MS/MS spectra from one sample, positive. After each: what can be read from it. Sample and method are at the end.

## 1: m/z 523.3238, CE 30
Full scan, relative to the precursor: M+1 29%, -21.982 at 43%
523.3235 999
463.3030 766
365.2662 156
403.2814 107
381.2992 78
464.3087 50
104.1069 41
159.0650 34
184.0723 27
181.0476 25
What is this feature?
Ion C27H48NaO8+, likely [M+Na]+ of C27H48O8; structure open. Elutes at 4.1 min.
Fragment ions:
159.0650 C7H11O4+
365.2662 C20H38NaO4+
381.2992 C23H41O4+
403.2814 C23H40NaO4+
463.3030 C25H44NaO6+ (loss of C2H4O2)
523.3235 C27H48NaO8+ precursor
Candidates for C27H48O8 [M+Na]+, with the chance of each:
2,3-diacetyloxypropyl 12-acetyloxyoctadecanoate, CCCCCCC(CCCCCCCCCCC(=O)OCC(COC(C)=O)OC(C)=O)OC(C)=O, p=0.30
1,3-diacetyloxypropan-2-yl 12-acetyloxyoctadecanoate, CCCCCCC(CCCCCCCCCCC(=O)OC(COC(C)=O)COC(C)=O)OC(C)=O, p=0.13
CCCCCCCC(CCCCCCCCCC(=O)OCC(COC(C)=O)OC(C)=O)OC(C)=O, p=0.10
2,3-diacetyloxypropyl 10-acetyloxyoctadecanoate, CCCCCCCCC(CCCCCCCCC(=O)OCC(COC(C)=O)OC(C)=O)OC(C)=O, p=0.05
2,3-diacetyloxypropyl 3-acetyloxyoctadecanoate, CCCCCCCCCCCCCCCC(CC(=O)OCC(COC(C)=O)OC(C)=O)OC(C)=O, p=0.04
something else, p=0.38

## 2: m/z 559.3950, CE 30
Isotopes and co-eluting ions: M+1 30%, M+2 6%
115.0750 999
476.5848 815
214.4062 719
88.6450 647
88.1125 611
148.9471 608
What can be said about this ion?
Composition C29H55N2O8+; not identified further. This ion alone may not settle the call. Some main peaks are unassigned, so the spectrum may be mixed. Elutes at 4.1 min.

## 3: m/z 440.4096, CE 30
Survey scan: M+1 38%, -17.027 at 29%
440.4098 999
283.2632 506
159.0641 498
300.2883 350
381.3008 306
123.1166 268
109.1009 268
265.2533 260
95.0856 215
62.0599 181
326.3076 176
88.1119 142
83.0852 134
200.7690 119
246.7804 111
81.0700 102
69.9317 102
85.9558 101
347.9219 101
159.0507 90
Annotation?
Tentative composition C27H54NO3+. This ion alone may not settle the call. Elutes at 4.1 min.
Fragment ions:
62.0599 C2H8NO+
81.0700 C6H9+
83.0852 C6H11+
88.1119 C5H14N+
95.0856 C7H11+
109.1009 C8H13+
123.1166 C9H15+
283.2632 C18H35O2+
300.2883 C18H38NO2+
440.4098 C27H54NO3+ precursor

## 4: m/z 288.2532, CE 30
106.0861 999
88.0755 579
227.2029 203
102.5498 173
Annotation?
Lauryl diethanolamide, CCCCCCCCCCCC(=O)N(CCO)CCO or a close isomer (C16H33NO3, [M+H]+). Class: Fatty Acyls. The spectrum may be mixed. Elutes at 4.1 min.
Fragment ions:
88.0755 C4H10NO+
106.0861 C4H12NO2+
Candidates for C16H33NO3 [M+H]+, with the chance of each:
Lauryl diethanolamide, CCCCCCCCCCCC(=O)N(CCO)CCO, p=0.16
something else, p=0.84

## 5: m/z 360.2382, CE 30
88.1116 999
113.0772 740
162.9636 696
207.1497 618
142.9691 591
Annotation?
Tentative composition C18H34NO6+. This scan alone may not settle the call. Some main peaks are unassigned, so the spectrum may be mixed. The spectrum may be mixed. Elutes at 4.1 min.

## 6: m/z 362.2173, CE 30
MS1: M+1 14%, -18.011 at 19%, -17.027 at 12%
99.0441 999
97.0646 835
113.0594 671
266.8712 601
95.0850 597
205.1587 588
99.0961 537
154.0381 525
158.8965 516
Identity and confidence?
Composition C17H32NO7+; not identified further. This scan alone may not settle the call. Elutes at 4.2 min.
Fragment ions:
95.0850 C7H11+
97.0646 C6H9O+
99.0441 C5H7O2+
113.0594 C6H9O2+
205.1587 C14H21O+
Candidates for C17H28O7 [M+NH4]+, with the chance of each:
[6-oxo-6-(2-prop-2-enoyloxyethoxy)hexyl] 6-hydroxyhexanoate, C=CC(=O)OCCOC(=O)CCCCCOC(=O)CCCCCO, p=0.24
Monic acid A, CC(=CC(=O)O)CC1OCC(CC2OC2C(C)C(C)O)C(O)C1O, p=0.05
something else, p=0.71

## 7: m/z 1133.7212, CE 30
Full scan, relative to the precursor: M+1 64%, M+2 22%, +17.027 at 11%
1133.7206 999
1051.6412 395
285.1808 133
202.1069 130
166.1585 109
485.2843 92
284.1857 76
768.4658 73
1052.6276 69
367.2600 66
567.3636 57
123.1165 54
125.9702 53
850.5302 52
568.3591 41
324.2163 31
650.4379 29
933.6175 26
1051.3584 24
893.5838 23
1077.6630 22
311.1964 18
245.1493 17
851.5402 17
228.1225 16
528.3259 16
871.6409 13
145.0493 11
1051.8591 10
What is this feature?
Small ions: 166.1585 C11H20N+, 123.1165 C9H15+. Elutes at 4.2 min.

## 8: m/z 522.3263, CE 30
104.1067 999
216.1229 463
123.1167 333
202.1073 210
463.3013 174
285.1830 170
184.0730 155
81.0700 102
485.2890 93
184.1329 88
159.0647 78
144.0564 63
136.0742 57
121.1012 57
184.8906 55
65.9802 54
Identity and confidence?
Small ions: 159.0647 C7H11O4+, 123.1167 C9H15+, 121.1012 C9H13+, 104.1067 C5H14NO+, 81.0700 C6H9+. The spectrum may be mixed. Elutes at 4.2 min.

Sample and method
Sample origin: Caenorhabditis elegans
Instrument: Thermo Orbitrap ID-X Tribrid
Method: positive mode lipidomics, C18
Material: whole worms (day 1 adults)
Genotype: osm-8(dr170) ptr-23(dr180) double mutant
Time: day 1 adult
Medium: NGM plates with OP50, 51 mM NaCl
Sample metadata: sample source: C.Elegans tissue
Data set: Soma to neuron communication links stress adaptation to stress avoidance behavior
